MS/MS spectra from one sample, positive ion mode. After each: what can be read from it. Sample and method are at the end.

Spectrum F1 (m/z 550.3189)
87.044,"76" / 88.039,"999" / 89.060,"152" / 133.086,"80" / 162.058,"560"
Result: Tentative formulas, best first: C30H48NO6S+ (score 0.22, explains 100%). Fragments with one fitting formula: 89.060 C4H9O2+, 88.039 C3H6NO2+, 87.044 C4H7O2+. Retention 270 s.

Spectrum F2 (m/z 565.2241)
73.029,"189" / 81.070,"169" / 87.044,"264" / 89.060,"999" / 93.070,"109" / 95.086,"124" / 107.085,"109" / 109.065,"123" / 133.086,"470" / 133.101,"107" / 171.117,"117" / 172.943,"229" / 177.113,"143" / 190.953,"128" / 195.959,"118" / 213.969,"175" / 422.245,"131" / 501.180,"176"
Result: Fragments with one fitting formula: 171.117 C13H15+, 109.065 C7H9O+, 107.085 C8H11+, 95.086 C7H11+, 93.070 C7H9+, 89.060 C4H9O2+, 87.044 C4H7O2+, 81.070 C6H9+, 73.029 C3H5O2+. Retention 270 s.

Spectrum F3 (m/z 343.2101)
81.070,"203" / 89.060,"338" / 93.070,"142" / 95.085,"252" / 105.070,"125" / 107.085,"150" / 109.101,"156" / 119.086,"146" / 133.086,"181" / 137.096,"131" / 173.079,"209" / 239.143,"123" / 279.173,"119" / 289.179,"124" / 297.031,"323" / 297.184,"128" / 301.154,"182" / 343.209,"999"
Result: Ion formula probably C18H31O6+. This scan alone may not settle the call. Retention 275 s.
Assigned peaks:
343.209 precursor
289.179 C18H25O3+ (3 H2O lost)
239.143 C17H19O+
137.096 C9H13O+
119.086 C9H11+
109.101 C8H13+
107.085 C8H11+
105.070 C8H9+
95.085 C7H11+
93.070 C7H9+
89.060 C4H9O2+
81.070 C6H9+

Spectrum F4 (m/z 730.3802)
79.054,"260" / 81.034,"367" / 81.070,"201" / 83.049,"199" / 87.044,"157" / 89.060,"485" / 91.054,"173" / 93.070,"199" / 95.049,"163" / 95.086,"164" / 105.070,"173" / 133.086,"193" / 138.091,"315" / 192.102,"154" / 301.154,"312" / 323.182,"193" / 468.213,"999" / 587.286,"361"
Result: Fragments with one fitting formula: 105.070 C8H9+, 95.086 C7H11+, 95.049 C6H7O+, 93.070 C7H9+, 91.054 C7H7+, 89.060 C4H9O2+, 87.044 C4H7O2+, 83.049 C5H7O+, 81.070 C6H9+, 81.034 C5H5O+, 79.054 C6H7+. Retention 276 s.

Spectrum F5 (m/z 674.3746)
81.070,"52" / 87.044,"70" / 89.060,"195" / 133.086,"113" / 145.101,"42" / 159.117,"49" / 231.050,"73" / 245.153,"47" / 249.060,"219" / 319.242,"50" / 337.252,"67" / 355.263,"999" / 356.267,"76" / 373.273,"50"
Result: Ion formula probably C33H56NO13+. Retention 283 s.
Assigned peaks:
373.273 C24H37O3+
355.263 C24H35O2+
337.252 C24H33O+
319.242 C24H31+
249.060 C9H13O8+
245.153 C16H21O2+
231.050 C9H11O7+
159.117 C12H15+
145.101 C11H13+
89.060 C4H9O2+
87.044 C4H7O2+
81.070 C6H9+

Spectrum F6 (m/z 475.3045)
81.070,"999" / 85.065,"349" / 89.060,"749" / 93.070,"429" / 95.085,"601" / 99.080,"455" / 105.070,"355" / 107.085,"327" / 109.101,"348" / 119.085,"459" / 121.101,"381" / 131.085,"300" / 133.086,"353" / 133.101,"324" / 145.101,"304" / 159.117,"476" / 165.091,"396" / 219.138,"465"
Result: Ion formula probably C28H43O6+. Retention 287 s.
Assigned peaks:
219.138 C14H19O2+
165.091 C10H13O2+
159.117 C12H15+
145.101 C11H13+
131.085 C10H11+
121.101 C9H13+
119.085 C9H11+
109.101 C8H13+
107.085 C8H11+
105.070 C8H9+
99.080 C6H11O+
95.085 C7H11+
93.070 C7H9+
85.065 C5H9O+
81.070 C6H9+
Possible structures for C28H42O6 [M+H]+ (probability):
Ambruticin, CCC1OC(C(C)=CC(C)C=CC2C(C)C2C=CC2OC(CC(=O)O)CC(O)C2O)CC=C1C, p=25%
not listed, p=75%

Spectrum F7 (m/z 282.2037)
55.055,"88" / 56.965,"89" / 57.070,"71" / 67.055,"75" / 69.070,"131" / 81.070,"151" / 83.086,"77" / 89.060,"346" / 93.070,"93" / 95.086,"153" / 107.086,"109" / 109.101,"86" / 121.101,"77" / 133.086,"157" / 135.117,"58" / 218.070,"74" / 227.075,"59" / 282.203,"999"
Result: Fragments with one fitting formula: 89.060 C4H9O2+, 83.086 C6H11+, 81.070 C6H9+, 69.070 C5H9+, 67.055 C5H7+, 57.070 C4H9+, 55.055 C4H7+. Retention 290 s.

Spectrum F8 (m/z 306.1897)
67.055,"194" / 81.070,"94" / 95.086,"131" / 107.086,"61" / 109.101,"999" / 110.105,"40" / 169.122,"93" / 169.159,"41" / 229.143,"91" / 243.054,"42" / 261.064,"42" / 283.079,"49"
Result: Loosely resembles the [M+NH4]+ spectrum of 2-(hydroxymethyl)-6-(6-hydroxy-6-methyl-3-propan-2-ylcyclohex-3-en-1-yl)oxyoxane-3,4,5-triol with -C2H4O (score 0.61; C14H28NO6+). Tentative formulas, best first: C14H28NO6+ (score 0.18, explains 74%). Fragments with one fitting formula: 169.122 C10H17O2+, 109.101 C8H13+, 107.086 C8H11+, 95.086 C7H11+, 81.070 C6H9+, 67.055 C5H7+. Retention 290 s.

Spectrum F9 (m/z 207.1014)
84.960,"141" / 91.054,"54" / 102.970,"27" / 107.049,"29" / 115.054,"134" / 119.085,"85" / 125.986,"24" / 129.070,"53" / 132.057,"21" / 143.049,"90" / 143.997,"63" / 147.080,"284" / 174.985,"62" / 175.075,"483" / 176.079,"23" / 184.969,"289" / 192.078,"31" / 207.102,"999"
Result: Ion formula probably C12H15O3+. The call may need more than this one scan. Retention 291 s.
Assigned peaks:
207.102 precursor
175.075 C11H11O2+ (CH4O lost)
147.080 C10H11O+ (C2H4O2 lost)
143.049 C10H7O+ (C2H8O2 lost)
129.070 C10H9+ (C2H6O3 lost)
119.085 C9H11+ (C3H4O3 lost)
115.054 C9H7+ (C3H8O3 lost)
107.049 C7H7O+
91.054 C7H7+

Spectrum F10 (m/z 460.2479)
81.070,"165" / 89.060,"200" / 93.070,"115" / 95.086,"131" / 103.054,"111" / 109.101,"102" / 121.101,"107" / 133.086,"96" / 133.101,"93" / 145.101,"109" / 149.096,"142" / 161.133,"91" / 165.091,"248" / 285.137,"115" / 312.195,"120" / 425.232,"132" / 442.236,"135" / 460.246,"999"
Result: Ion C29H34NO4+, likely [M+H]+ of C29H33NO4; structure open. This scan alone may not settle the call. Retention 293 s.
Assigned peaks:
460.246 precursor
442.236 C29H32NO3+ (H2O lost)
312.195 C20H26NO2+
285.137 C17H19NO3+•
165.091 C10H13O2+
161.133 C12H17+
149.096 C10H13O+
145.101 C11H13+
121.101 C9H13+
109.101 C8H13+
103.054 C8H7+
95.086 C7H11+
93.070 C7H9+
81.070 C6H9+
Possible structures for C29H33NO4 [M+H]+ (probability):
C=C1C2CC3C4N5CC6(C)CCCC47C(C2OC(=O)C=Cc2ccccc2)C3(CC5(O)C67)C1O, p=7%
C=C1C2CC3C4N5CC6(C)CCCC47C(C2O)C3(CC5(O)C67)C1OC(=O)C=Cc1ccccc1, p=6%
not listed, p=87%

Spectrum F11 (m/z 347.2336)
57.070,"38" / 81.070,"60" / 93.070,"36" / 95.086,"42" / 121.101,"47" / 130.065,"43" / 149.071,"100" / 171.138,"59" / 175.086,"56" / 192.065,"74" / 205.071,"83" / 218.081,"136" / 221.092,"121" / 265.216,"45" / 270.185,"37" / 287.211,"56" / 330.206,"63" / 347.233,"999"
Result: Ion formula probably C20H31N2O3+. This scan alone may not settle the call. Retention 316 s.
Assigned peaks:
347.233 precursor
330.206 C20H28NO3+ (NH3 lost)
287.211 C18H27N2O+ (C2H4O2 lost)
270.185 C18H24NO+ (C2H7NO2 lost)
265.216 C17H29O2+ (C3H2N2O lost)
221.092 C11H13N2O3+
218.081 C12H12NO3+
192.065 C10H10NO3+
175.086 C10H11N2O+
171.138 C10H19O2+
149.071 C8H9N2O+
130.065 C9H8N+
121.101 C9H13+
95.086 C7H11+
93.070 C7H9+
81.070 C6H9+
57.070 C4H9+

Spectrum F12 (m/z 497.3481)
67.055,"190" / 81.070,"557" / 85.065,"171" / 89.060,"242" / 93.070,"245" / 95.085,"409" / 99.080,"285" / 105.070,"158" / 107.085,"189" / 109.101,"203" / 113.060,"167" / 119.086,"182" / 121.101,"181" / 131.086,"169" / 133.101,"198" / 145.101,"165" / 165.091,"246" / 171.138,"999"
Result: Ion formula probably C28H49O7+. This ion alone may not settle the call. Retention 319 s.
Assigned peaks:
171.138 C10H19O2+
165.091 C10H13O2+
145.101 C11H13+
131.086 C10H11+
121.101 C9H13+
119.086 C9H11+
113.060 C6H9O2+
109.101 C8H13+
107.085 C8H11+
105.070 C8H9+
99.080 C6H11O+
95.085 C7H11+
93.070 C7H9+
85.065 C5H9O+
81.070 C6H9+
67.055 C5H7+

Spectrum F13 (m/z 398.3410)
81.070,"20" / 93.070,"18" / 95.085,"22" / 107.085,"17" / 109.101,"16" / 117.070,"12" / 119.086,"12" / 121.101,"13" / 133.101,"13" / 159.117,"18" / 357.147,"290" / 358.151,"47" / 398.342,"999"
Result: Ion formula probably C27H44NO+. This scan alone may not settle the call. Retention 324 s.

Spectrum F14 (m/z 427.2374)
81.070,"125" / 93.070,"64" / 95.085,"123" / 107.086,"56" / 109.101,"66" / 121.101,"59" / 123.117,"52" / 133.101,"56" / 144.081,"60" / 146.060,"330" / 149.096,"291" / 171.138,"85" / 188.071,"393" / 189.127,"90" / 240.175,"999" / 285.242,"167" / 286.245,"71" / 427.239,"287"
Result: Tentative formulas, best first: C28H31N2O2+ (score 0.39, explains 87%); C20H35N4O4S+ (score 0.19, explains 96%). Fragments with one fitting formula: 149.096 C10H13O+, 144.081 C10H10N+, 123.117 C9H15+, 121.101 C9H13+, 109.101 C8H13+, 107.086 C8H11+, 95.085 C7H11+, 93.070 C7H9+, 81.070 C6H9+. Retention 331 s.

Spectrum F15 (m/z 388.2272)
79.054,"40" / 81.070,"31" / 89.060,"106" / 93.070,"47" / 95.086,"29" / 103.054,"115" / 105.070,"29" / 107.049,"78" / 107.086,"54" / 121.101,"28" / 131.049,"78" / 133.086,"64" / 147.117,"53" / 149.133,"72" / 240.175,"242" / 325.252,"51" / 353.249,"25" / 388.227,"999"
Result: Fragments with one fitting formula: 149.133 C11H17+, 147.117 C11H15+, 121.101 C9H13+, 107.086 C8H11+, 105.070 C8H9+, 103.054 C8H7+, 95.086 C7H11+, 93.070 C7H9+, 89.060 C4H9O2+, 81.070 C6H9+, 79.054 C6H7+. Retention 333 s.

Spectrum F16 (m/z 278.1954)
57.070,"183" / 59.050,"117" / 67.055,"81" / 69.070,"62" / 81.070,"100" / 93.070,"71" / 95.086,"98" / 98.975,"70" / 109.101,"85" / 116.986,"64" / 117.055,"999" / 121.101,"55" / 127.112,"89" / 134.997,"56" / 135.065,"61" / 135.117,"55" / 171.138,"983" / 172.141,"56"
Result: Ion formula probably C13H28NO5+. Retention 349 s.
Assigned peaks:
171.138 C10H19O2+
135.117 C10H15+
135.065 C5H11O4+
127.112 C8H15O+
121.101 C9H13+
117.055 C5H9O3+
109.101 C8H13+
95.086 C7H11+
93.070 C7H9+
81.070 C6H9+
69.070 C5H9+
67.055 C5H7+
59.050 C3H7O+
57.070 C4H9+

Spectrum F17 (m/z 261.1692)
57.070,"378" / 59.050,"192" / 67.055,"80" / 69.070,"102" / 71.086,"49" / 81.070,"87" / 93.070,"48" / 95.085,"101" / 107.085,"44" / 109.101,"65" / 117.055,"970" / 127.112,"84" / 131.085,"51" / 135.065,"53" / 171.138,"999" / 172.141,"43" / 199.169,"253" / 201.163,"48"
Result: Ion C13H25O5+, likely [M+H]+ of C13H24O5; structure open. Retention 349 s.
Assigned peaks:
199.169 C12H23O2+ (CH2O3 lost)
171.138 C10H19O2+ (C3H6O3 lost)
135.065 C5H11O4+
131.085 C10H11+
127.112 C8H15O+
117.055 C5H9O3+
109.101 C8H13+
107.085 C8H11+
95.085 C7H11+
93.070 C7H9+
81.070 C6H9+
71.086 C5H11+
69.070 C5H9+
67.055 C5H7+
59.050 C3H7O+
57.070 C4H9+
Possible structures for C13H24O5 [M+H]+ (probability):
2-(2-methoxy-2-oxoethoxy)ethyl octanoate, CCCCCCCC(=O)OCCOCC(=O)OC, p=10%
2-(2-methoxy-2-oxoethoxy)ethyl 2-ethylhexanoate, CCCCC(CC)C(=O)OCCOCC(=O)OC, p=10%
not listed, p=80%

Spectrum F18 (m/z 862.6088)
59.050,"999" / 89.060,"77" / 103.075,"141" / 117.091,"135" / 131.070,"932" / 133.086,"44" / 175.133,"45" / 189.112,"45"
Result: Fragments with one fitting formula: 131.070 C6H11O3+, 89.060 C4H9O2+, 59.050 C3H7O+. Retention 378 s.

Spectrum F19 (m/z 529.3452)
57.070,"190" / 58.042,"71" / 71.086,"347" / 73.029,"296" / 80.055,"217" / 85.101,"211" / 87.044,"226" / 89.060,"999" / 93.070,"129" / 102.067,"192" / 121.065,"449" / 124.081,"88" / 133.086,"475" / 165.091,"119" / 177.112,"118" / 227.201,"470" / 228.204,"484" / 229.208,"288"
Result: Fragments with one fitting formula: 93.070 C7H9+, 89.060 C4H9O2+, 87.044 C4H7O2+, 85.101 C6H13+, 73.029 C3H5O2+, 71.086 C5H11+, 57.070 C4H9+. Retention 396 s.

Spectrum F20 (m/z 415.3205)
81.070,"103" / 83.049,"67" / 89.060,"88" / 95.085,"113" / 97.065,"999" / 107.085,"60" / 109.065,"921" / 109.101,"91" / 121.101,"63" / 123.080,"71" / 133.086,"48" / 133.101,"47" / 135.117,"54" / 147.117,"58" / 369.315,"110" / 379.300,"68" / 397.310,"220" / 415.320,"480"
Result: Tentatively Delta4-dafachronate, CC(CCCC(C)C1CCC2C3CCC4=CC(=O)CCC4(C)C3CCC12C)C(=O)O or a related isomer (C27H42O3, [M+H]+). Retention 449 s.
Assigned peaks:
415.320 precursor
397.310 C27H41O2+ (H2O lost)
379.300 C27H39O+ (2 H2O lost)
369.315 C26H41O+ (CH2O2 lost)
147.117 C11H15+
135.117 C10H15+
123.080 C8H11O+
121.101 C9H13+
109.101 C8H13+
109.065 C7H9O+
107.085 C8H11+
97.065 C6H9O+
95.085 C7H11+
83.049 C5H7O+
81.070 C6H9+
Possible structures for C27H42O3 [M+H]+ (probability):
Delta4-dafachronate, CC(CCCC(C)C1CCC2C3CCC4=CC(=O)CCC4(C)C3CCC12C)C(=O)O, p=32%
CC(C)CCCC(C(=O)O)C1CCC2C3CCC4=CC(=O)CCC4(C)C3CCC12C (in silico), p=5%
not listed, p=63%

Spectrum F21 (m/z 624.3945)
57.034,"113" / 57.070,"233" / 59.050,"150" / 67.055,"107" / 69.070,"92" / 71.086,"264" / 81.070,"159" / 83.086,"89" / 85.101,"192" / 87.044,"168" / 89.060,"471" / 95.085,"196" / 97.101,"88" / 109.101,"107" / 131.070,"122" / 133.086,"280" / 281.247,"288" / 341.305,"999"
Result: Tentative formulas, best first: C30H58NO12+ (score 0.58, explains 100%). If C30H58NO12+: main product ions: 341.305 C21H41O3+, 281.247 C18H33O2+, 131.070 C6H11O3+, 109.101 C8H13+, 97.101 C7H13+, 95.085 C7H11+, 89.060 C4H9O2+, 87.044 C4H7O2+, 85.101 C6H13+, 83.086 C6H11+, 81.070 C6H9+, 71.086 C5H11+, 69.070 C5H9+, 67.055 C5H7+, 59.050 C3H7O+, 57.070 C4H9+, 57.034 C3H5O+. Retention 449 s.

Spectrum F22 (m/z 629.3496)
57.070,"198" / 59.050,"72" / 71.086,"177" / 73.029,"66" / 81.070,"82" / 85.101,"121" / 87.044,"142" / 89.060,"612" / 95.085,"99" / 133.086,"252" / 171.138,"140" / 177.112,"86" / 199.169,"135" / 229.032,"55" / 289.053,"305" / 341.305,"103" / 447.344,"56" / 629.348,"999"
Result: Tentative formulas, best first: C30H54NaO12+ (score 0.12, explains 100%). Fragments with one fitting formula: 95.085 C7H11+, 89.060 C4H9O2+, 87.044 C4H7O2+, 85.101 C6H13+, 81.070 C6H9+, 73.029 C3H5O2+, 71.086 C5H11+, 59.050 C3H7O+, 57.070 C4H9+. Retention 455 s.

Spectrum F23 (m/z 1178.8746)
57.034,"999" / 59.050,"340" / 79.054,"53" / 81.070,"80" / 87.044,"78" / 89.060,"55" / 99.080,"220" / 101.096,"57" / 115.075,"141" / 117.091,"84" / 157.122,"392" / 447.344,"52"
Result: Ion formula probably C60H124NO20+. This ion alone may not settle the call. Retention 516 s.
Assigned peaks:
447.344 C28H47O4+
157.122 C9H17O2+
117.091 C6H13O2+
115.075 C6H11O2+
101.096 C6H13O+
99.080 C6H11O+
89.060 C4H9O2+
87.044 C4H7O2+
81.070 C6H9+
79.054 C6H7+
59.050 C3H7O+
57.034 C3H5O+

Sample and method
Organism or sample type: Homo sapiens
Mass spectrometer: Q Exactive
Study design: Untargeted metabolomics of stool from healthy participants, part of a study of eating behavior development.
Material: stool
Extract: ethanol-water (9:1)
Method: C18 RP-UHPLC, Q Exactive, positive mode
Clinical group: healthy
Dataset: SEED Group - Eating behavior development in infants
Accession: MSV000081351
